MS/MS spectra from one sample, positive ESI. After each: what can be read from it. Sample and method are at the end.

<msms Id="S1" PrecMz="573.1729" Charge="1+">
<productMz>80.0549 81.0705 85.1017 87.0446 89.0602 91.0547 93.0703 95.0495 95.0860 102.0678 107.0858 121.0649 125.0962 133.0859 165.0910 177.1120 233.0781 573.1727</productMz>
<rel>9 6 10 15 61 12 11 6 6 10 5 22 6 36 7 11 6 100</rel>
<ion>"" "C6H9+" "C6H13+" "C4H7O2+" "C4H9O2+" "C7H7+" "C7H9+" "C6H7O+" "C7H11+" "" "C8H11+" "C8H9O+" "C8H13O+" "C6H13O3+" "C10H13O2+" "C8H17O4+" "C11H14NaO4+" "precursor"</ion>
</msms>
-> Likely formula C30H30O10 ([M+Na]+, ion C30H30NaO10+). This ion alone may not settle the call. Estimated probability 0.74. Retention 318 s.

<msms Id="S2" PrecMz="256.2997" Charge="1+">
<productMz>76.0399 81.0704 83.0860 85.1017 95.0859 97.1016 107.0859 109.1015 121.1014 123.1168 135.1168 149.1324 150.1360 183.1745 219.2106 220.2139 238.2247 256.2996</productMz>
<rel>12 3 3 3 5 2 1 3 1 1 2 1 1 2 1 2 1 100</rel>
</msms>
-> Ion formula C17H38N+; adduct and structure open. Retention 319 s.

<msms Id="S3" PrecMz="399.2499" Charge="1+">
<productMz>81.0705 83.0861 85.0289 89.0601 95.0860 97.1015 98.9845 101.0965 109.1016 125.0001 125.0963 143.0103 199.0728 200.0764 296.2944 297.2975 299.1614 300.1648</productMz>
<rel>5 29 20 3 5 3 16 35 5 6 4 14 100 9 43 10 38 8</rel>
<ion>"C6H9+" "C6H11+" "C4H5O2+" "" "C7H11+" "" "H4O4P+" "C6H13O+" "C8H13+" "C2H6O4P+" "" "C2H8O5P+" "C6H16O5P+" "" "" "" "C12H28O6P+" ""</ion>
</msms>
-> [M+H]+ of C18H39O7P, probably Tri(butoxyethyl)phosphate, CCCCOCCOP(=O)(OCCOCCCC)OCCOCCCC. Class: Organic phosphoric acids and derivatives. Estimated probability 0.89. Retention 320 s.
Ranked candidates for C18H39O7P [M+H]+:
  Tri(butoxyethyl)phosphate, CCCCOCCOP(=O)(OCCOCCCC)OCCOCCCC, p=0.89
  other, p=0.11

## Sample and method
Listed for the study as a whole: Homo sapiens, environmental samples
Instrument: Orbitrap (Q-Exactive)
Study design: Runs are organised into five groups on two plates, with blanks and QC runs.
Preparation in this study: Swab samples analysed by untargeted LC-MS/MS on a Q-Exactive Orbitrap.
Sample: material: swab
